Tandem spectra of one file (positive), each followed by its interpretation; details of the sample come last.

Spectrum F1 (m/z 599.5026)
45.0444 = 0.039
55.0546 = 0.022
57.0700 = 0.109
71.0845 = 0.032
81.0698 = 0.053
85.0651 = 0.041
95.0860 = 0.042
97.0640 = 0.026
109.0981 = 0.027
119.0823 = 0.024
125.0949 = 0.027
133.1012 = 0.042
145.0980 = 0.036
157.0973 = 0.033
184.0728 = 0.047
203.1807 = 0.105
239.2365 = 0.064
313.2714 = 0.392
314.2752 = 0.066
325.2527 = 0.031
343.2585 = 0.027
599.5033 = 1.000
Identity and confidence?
Fragments with one fitting formula: 133.1012 C10H13+, 95.0860 C7H11+, 81.0698 C6H9+, 71.0845 C5H11+, 57.0700 C4H9+, 55.0546 C4H7+. No confident formula. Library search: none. Eluted at 12.5 min.

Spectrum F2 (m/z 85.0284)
41.0389 = 0.208 (C3H5+ loss of CO2)
42.0345 = 0.054
43.0179 = 0.108 (C2H3O+ loss of C2H2O)
43.0382 = 0.026
44.9977 = 0.454 (CHO2+ loss of C3H4)
57.0336 = 0.766 (C3H5O+ loss of CO)
68.0598 = 0.025
69.0587 = 0.032
70.0614 = 0.019
82.0630 = 0.025
85.0285 = 1.000 (C4H5O2+ precursor)
Best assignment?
Ion formula probably C4H5O2+. May be an in-source fragment. Eluted at 12.5 min.

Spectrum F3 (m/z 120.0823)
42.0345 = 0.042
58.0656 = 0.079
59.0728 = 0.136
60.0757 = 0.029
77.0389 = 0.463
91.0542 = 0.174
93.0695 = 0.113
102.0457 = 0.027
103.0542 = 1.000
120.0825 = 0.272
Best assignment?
Fragments with one fitting formula: 103.0542 C8H7+, 91.0542 C7H7+, 77.0389 C6H5+. Often a marker: 91.0542 (benzyl or tropylium); isomers are possible. No confident formula. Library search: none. Eluted at 12.5 min.

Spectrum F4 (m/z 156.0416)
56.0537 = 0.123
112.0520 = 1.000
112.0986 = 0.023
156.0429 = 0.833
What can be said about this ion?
C3H11NO4P+; most likely C3H10NO4P as [M+H]+. No structure assigned. Eluted at 12.7 min.

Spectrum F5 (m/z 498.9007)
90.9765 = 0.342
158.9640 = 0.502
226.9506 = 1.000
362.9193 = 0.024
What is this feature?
Probably not a sample metabolite as such: salt cluster ion, C7H3O10F6Na6+. Eluted at 13.0 min.

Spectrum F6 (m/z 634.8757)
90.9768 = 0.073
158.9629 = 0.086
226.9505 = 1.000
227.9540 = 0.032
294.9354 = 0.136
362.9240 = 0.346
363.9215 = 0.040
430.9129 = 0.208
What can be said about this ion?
Reads as inorganic or metal-containing ion. Eluted at 13.0 min.

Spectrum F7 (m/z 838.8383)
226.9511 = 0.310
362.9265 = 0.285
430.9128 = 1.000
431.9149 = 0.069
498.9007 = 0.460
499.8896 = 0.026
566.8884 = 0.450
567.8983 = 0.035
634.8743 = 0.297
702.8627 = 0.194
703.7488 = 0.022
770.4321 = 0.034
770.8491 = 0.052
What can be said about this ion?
Probably not a sample metabolite as such: salt cluster ion, C12H8O20F6Na11+. Eluted at 13.2 min.

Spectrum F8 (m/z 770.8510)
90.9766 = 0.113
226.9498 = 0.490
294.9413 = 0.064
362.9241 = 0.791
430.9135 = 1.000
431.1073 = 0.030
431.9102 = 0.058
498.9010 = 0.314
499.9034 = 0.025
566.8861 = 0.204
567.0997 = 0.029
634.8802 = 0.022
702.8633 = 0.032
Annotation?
Probably not a sample metabolite as such: salt cluster ion, C11H7O18F6Na10+. Eluted at 13.2 min.

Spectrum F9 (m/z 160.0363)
46.0653 = 0.148
55.0552 = 0.265 (C4H7+ loss of C3NNaO2)
88.0752 = 0.115
90.9768 = 0.292
91.9811 = 0.138
116.0477 = 1.000 (C6H7NNa+ loss of CO2)
116.0915 = 0.030
132.0762 = 0.080
142.0646 = 0.324
142.1093 = 0.024
Best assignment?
C7H7NNaO2+; most likely C7H7NO2 as [M+Na]+. No structure assigned. This scan alone may not settle the call. Eluted at 13.2 min.
Ranked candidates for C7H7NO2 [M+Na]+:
  6-methylpyridine-2-carboxylic acid, Cc1cccc(C(=O)O)n1, p=0.28
  3-Methylpicolinic acid, Cc1cccnc1C(=O)O, p=0.07
  4-methylpyridine-2-carboxylic acid, Cc1ccnc(C(=O)O)c1, p=0.03
  none of these, p=0.62

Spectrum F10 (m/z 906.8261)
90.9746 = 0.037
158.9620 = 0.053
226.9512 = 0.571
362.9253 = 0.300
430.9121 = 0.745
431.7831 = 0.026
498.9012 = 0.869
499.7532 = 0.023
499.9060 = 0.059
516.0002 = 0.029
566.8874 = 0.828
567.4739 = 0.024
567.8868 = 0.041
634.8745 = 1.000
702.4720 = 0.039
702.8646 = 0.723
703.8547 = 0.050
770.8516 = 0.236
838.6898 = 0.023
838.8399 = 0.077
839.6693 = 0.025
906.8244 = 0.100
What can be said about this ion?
Probably not a sample metabolite as such: salt cluster ion, C13H13O26Na14+. Eluted at 13.2 min.

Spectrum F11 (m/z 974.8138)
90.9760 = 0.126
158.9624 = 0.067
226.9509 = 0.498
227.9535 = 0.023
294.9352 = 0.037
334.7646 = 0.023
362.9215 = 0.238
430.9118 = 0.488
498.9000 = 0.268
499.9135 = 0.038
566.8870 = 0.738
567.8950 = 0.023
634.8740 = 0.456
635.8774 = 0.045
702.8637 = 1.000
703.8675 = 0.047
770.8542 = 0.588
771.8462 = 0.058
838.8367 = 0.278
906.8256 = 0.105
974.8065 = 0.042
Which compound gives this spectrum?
Probably not a sample metabolite as such: salt cluster ion, C14H14O28Na15+. Eluted at 13.3 min.

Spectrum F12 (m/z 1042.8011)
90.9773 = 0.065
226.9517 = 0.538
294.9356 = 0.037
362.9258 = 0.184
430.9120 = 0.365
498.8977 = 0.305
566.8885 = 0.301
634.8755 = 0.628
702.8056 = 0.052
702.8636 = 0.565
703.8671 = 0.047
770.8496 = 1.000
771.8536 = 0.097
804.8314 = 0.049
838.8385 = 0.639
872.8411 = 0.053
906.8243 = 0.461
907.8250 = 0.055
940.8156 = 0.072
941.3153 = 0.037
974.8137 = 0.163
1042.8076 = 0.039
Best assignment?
Probably not a sample metabolite as such: salt cluster ion, C15H13O28F3Na15+. Eluted at 13.3 min.

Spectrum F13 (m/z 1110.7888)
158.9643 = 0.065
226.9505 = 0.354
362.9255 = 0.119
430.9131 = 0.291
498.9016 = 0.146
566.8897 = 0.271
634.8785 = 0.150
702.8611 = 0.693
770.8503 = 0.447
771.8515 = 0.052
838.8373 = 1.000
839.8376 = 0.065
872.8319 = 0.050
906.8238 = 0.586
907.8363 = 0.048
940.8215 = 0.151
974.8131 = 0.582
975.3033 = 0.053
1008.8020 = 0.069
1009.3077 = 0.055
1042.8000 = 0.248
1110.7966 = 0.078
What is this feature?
Probably not a sample metabolite as such: salt cluster ion, C16H12O28F6Na15+. Eluted at 13.3 min.

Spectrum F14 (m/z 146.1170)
43.0187 = 0.178 (C2H3O+ loss of C5H13NO)
45.0338 = 0.098 (C2H5O+ loss of C5H11NO)
60.0817 = 0.109 (C3H10N+ loss of C4H6O2)
69.0321 = 0.065 (C4H5O+ loss of C3H11NO)
86.0624 = 0.042
87.0447 = 1.000 (C4H7O2+ loss of C3H9N)
87.0818 = 0.022
91.0550 = 0.052
100.1116 = 0.029
101.0391 = 0.046
118.0642 = 0.115
128.0501 = 0.026
146.1153 = 0.085
Which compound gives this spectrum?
C7H16NO2+; most likely C7H16NO2 as [M]+. No structure assigned. Eluted at 13.6 min.
Ranked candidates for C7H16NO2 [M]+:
  Deoxycarnitine, C[N+](C)(C)CCCC(=O)O, p=0.31
  Acetylcholine, CC(=O)OCC[N+](C)(C)C, p=0.10
  none of these, p=0.59

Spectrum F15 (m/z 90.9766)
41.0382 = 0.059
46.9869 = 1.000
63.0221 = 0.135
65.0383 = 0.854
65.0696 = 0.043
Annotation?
Neutral losses: CO2 to 46.9869. No confident formula. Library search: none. Eluted at 13.7 min.

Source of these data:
Organism or sample type: Homo sapiens
Instrument: 6545 Q-TOF LC/MS
Data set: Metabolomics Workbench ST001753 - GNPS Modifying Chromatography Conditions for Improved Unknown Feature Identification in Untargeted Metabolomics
